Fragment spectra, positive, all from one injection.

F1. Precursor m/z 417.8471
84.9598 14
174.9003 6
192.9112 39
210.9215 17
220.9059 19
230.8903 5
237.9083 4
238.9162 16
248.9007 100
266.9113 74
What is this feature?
Reads as inorganic or metal-containing ion. Estimated probability 0.80. Retention 475 s.

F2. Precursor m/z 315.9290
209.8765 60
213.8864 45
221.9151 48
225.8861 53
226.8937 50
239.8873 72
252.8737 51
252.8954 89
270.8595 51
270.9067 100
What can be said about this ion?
Reads as inorganic or metal-containing ion. Estimated probability 0.80. Retention 468 s.

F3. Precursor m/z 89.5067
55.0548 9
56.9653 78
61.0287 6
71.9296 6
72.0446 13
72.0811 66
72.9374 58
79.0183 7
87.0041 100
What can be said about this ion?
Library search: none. No formula scored well. Retention 470 s.

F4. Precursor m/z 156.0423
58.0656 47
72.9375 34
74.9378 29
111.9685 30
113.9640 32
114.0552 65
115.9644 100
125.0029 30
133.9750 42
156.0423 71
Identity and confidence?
Best ion formula, uncertain: C5H11KNO2+. The call may need more than this one scan. Much of the strong signal is not assigned to this ion. Retention 529 s.

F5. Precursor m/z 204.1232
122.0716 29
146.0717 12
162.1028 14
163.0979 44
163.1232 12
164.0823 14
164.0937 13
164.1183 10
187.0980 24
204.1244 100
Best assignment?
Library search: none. No formula scored well. Losses from the precursor: NH3 to 187.0980. By mass alone: 164.0937 C7H10N5+, 163.0979 C8H11N4+, 162.1028 C9H12N3+, 146.0717 C8H8N3+, 122.0716 C6H8N3+. Retention 461 s.

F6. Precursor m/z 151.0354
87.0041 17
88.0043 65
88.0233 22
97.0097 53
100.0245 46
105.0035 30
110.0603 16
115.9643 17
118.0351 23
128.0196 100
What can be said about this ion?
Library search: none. No formula scored well. Retention 488 s.

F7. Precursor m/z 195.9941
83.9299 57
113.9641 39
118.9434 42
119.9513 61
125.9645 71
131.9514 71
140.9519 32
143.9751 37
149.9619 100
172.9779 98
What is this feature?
Reads as inorganic or metal-containing ion. Estimated probability 0.80. Retention 509 s.

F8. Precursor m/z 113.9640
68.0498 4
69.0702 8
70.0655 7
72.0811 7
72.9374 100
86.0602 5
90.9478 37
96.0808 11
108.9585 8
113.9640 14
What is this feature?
Likely iron adduct ion: FeC2H4NO+. Estimated probability 0.97. Retention 502 s.

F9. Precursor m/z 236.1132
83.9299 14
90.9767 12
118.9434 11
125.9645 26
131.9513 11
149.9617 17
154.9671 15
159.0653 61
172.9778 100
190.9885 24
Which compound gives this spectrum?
The ion is C9H18NO6+. Much of the strong signal is not assigned to this ion. Retention 473 s.

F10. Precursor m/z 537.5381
254.2481 1
281.2952 31 C18H37N2+
282.2794 100 C18H36NO+
283.2828 20
299.3059 21 C18H39N2O+
300.3098 3
537.5375 3 C34H69N2O2+ (precursor)
Which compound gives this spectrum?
Tentatively N-[2-(hexadecanoylamino)ethyl]hexadecanamide, CCCCCCCCCCCCCCCC(=O)NCCNC(=O)CCCCCCCCCCCCCCC or a related isomer (C34H68N2O2, [M+H]+). Estimated probability 0.68. Retention 451 s.
Structure candidates for C34H68N2O2 [M+H]+, most likely first: 0.68 N-[2-(hexadecanoylamino)ethyl]hexadecanamide, CCCCCCCCCCCCCCCC(=O)NCCNC(=O)CCCCCCCCCCCCCCC; 0.32 other

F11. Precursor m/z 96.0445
55.0548 2
56.0500 4
67.0546 2
68.0498 7 C4H6N+ loss of CO
69.0339 4 C4H5O+ loss of HCN
69.0451 14
70.0290 2 C3H4NO+ loss of C2H2
80.0133 9 C4H2NO+ loss of CH4
86.0065 7
96.0445 100 C5H6NO+ (precursor)
Which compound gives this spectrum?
Ion C5H6NO+, likely [M+H]+ of C5H5NO; structure open. Estimated probability 0.80. Retention 497 s.
Structure candidates for C5H5NO [M+H]+, most likely first: 0.36 4-Pyridinol, O=c1cc[nH]cc1; 0.06 3-hydroxypyridine, Oc1cccnc1; 0.04 pyran-4-imine, N=c1ccocc1; 0.54 other

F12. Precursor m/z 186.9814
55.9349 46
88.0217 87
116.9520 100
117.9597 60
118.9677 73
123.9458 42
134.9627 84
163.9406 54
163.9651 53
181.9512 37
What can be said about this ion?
Reads as inorganic or metal-containing ion. Estimated probability 0.80. Retention 505 s.

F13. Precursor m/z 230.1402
148.0873 18 C8H10N3+ loss of C4H6N2
148.9938 12
149.0714 15
149.0824 16 C7H9N4+ loss of C5H7N
172.0872 9 C10H10N3+ loss of C2H6N2
184.8897 7
188.1184 9 C11H14N3+ loss of CH2N2
189.1141 22 C10H13N4+ loss of C2H3N
190.0981 15
230.1402 100 C12H16N5+ (precursor)
Best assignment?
Best ion formula, uncertain: C12H16N5+. Estimated probability 0.74. Retention 461 s.

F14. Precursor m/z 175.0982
107.9670 20
134.0718 17 C7H8N3+ loss of C2H3N
135.0033 8
135.0921 12 C8H11N2+ loss of CN2
136.0999 10
148.0872 20 C8H10N3+ loss of HCN
158.0714 27 C9H8N3+ loss of NH3
159.0666 10 C8H7N4+ loss of CH4
159.0919 6
175.0982 100 C9H11N4+ (precursor)
What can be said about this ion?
Best ion formula, uncertain: C9H11N4+. Estimated probability 0.70. Retention 459 s.

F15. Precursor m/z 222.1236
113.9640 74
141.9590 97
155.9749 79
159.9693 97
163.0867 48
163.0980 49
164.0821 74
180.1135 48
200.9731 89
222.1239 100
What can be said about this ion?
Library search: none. No formula scored well. Losses from the precursor: C2H2O to 180.1135. By mass alone: 163.0980 C8H11N4+. Retention 462 s.

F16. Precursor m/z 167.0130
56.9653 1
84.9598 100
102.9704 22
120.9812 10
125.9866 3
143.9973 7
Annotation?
Reads as inorganic or metal-containing ion. Estimated probability 0.80. Retention 521 s.

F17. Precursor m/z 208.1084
109.0762 17 C6H9N2+ loss of C4H5NO2
125.0826 28
149.0711 49 C8H9N2O+ loss of C2H5NO
149.1076 40 C9H13N2+ loss of CHNO2
150.0666 64 C7H8N3O+ loss of C3H6O
150.1027 100 C8H12N3+ loss of C2H2O2
166.0980 58 C8H12N3O+ loss of C2H2O
167.0930 49
191.0933 33
208.1086 79 C10H14N3O2+ (precursor)
What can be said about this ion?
Best ion formula, uncertain: C10H14N3O2+. The call may need more than this one scan. Estimated probability 0.75. Retention 453 s.

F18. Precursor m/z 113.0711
55.0184 10 C3H3O+ loss of C2H6N2
59.0608 70 C2H7N2+ loss of C3H2O
68.0498 8 C4H6N+ loss of CH3NO
71.0294 10
72.0447 10 C3H6NO+ loss of C2H3N
72.0811 9
72.9374 18
90.0008 8
95.0604 6 C5H7N2+ loss of H2O
113.0711 100 C5H9N2O+ (precursor)
Identity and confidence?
Ion C5H9N2O+, likely [M+H]+ of C5H8N2O; structure open. Estimated probability 0.79. Retention 466 s.
Structure candidates for C5H8N2O [M+H]+, most likely first: 0.06 6-Methyl-2,3,4,5-tetrahydropyridazin-3-one, CC1=NNC(=O)CC1; 0.05 2-methyl-4,5-dihydro-1H-pyrimidin-6-one, CC1=NCCC(=O)N1; 0.89 other

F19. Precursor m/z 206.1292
58.0657 29 C3H8N+ loss of C8H8N2O
83.0605 18 C4H7N2+ loss of C7H9NO
124.0874 31 C6H10N3+ loss of C5H6O
148.0873 25 C8H10N3+ loss of C3H6O
164.1187 24 C9H14N3+ loss of C2H2O
165.1024 20 C9H13N2O+ loss of C2H3N
165.1136 91
166.0977 19 C8H12N3O+ loss of C3H4
190.0976 20 C10H12N3O+ loss of CH4
206.1292 100 C11H16N3O+ (precursor)
Annotation?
Best ion formula, uncertain: C11H16N3O+. Estimated probability 0.77. Retention 441 s.

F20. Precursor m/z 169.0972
59.0609 100 C2H7N2+ loss of C6H6O2
84.0558 41
110.0603 36 C6H8NO+ loss of C2H5NO
110.0966 28 C7H12N+ loss of CHNO2
111.0919 32 C6H11N2+ loss of C2H2O2
127.0866 35 C6H11N2O+ loss of C2H2O
127.0981 35
127.1234 29
128.0823 30
169.0974 67 C8H13N2O2+ (precursor)
Annotation?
Ion C8H13N2O2+, likely [M+H]+ of C8H12N2O2; structure open. Estimated probability 0.75. Retention 458 s.

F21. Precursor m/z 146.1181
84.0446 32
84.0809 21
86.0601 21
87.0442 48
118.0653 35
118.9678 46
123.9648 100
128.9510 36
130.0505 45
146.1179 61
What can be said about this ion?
Best ion formula, uncertain: C7H16NO2+. Retention 486 s.

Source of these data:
Source: Mus musculus
Instrument: Q Exactive
Time: 10 weeks
Material: blood plasma
Study: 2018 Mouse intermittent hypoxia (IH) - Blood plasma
